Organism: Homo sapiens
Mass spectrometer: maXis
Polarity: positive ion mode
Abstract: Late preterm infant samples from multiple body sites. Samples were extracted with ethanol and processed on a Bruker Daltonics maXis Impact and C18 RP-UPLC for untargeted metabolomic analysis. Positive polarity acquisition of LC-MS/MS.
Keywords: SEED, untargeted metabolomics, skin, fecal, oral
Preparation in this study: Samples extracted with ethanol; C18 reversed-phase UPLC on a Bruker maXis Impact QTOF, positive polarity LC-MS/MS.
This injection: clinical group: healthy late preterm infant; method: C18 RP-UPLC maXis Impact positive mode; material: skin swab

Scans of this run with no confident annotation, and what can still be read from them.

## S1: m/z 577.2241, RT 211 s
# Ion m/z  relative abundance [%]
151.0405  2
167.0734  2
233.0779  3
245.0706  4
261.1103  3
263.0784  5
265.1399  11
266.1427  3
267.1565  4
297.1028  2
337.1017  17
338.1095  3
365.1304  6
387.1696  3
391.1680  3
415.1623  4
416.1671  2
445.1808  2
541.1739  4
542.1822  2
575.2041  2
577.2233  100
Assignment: Mass differences fit C5H8O4 to 445.1808. [M+Na]+ of C27H38O12; a weak lead is Ssioriside, COc1cc(CC(CO)C(COC2OCC(O)C(O)C2O)Cc2cc(OC)c(O)c(OC)c2)cc(OC)c1O or something close to it. This ion alone may not settle the call. (p = 0.50)

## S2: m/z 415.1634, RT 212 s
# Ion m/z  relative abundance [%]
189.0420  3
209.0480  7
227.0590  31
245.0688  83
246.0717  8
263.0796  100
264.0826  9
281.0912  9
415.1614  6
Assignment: Tentative composition C19H27O10+. Possibly formed in the source. (p = 0.66)

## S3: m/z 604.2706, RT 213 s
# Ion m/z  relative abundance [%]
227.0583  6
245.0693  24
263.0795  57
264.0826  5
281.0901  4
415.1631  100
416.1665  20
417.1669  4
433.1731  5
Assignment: Likely formula C30H39N5O7 ([M+Na]+, ion C30H39N5NaO7+). This ion alone may not settle the call. (p = 0.72)

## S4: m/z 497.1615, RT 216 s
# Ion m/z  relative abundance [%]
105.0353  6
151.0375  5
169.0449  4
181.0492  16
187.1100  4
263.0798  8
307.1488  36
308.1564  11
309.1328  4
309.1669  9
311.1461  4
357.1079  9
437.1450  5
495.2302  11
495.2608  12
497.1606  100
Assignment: Likely formula C21H30O12 ([M+Na]+, ion C21H30NaO12+). A better scan would help confirm this. (p = 0.83)

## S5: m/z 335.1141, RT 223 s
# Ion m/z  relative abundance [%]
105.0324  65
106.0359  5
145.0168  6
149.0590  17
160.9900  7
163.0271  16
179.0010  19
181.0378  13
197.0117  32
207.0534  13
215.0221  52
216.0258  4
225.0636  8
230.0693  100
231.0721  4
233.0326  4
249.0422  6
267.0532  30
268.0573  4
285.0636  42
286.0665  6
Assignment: Reads as metal adduct ion. (p = 0.66)

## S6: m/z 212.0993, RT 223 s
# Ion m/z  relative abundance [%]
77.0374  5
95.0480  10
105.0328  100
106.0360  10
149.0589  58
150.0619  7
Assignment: [M+H]+ of C11H14O4; best candidate, uncertain: 2-(2-Hydroxyethoxy)ethyl benzoate, O=C(OCCOCCO)c1ccccc1. The selected precursor is its M+1 isotope peak. (p = 0.70)

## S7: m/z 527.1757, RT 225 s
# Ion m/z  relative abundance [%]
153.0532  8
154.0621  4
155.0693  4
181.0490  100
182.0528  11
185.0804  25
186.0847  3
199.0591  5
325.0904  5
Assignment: Fragments: 185.0804 C9H13O4+, 181.0490 C9H9O4+. [M+H]+ of C24H30O13; a weak lead is COc1cc(C(=O)OCC2OC(Oc3cc(OC)c(OC)c(OC)c3)C(O)C(O)C2O)cc(OC)c1O or something close to it. Class: Tannins. (p = 0.53).
Chance of each structure for C24H30O13 [M+H]+: COc1cc(C(=O)OCC2OC(Oc3cc(OC)c(OC)c(OC)c3)C(O)C(O)C2O)cc(OC)c1O, p=0.12; COc1cc(OC)c(OC2OC(COC(=O)c3cc(OC)c(O)c(OC)c3)C(O)C(O)C2O)c(OC)c1 (in silico), p=0.04; not listed, p=0.84

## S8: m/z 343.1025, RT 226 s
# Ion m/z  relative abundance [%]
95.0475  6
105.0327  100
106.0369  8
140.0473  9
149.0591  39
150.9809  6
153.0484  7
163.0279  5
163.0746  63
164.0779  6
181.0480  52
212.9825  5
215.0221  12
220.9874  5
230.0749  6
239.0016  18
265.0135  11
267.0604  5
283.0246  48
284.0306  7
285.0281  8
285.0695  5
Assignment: Mass differences fit C6H10O5 to 181.0480. [M+H-H2O]+ of C15H20O10; a weak lead is COc1cc(C(=O)OCC2OC(O)C(O)C(O)C2O)cc(OC)c1O or something close to it. A better scan would help confirm this. (p = 0.50).
Chance of each structure: COc1cc(C(=O)OCC2OC(O)C(O)C(O)C2O)cc(OC)c1O as [M+H-H2O]+, p=0.50; Benzoic acid + 1O, 2MeO, O-Hex, COc1cc(C(=O)OC2OC(CO)C(O)C(O)C2O)cc(OC)c1O as [M+H-H2O]+, p=0.08; COc1cc2cc(OC)c1OC1OC(COC2=O)C(O)C(O)C1O as [M+H]+, p=0.03; not listed, p=0.39
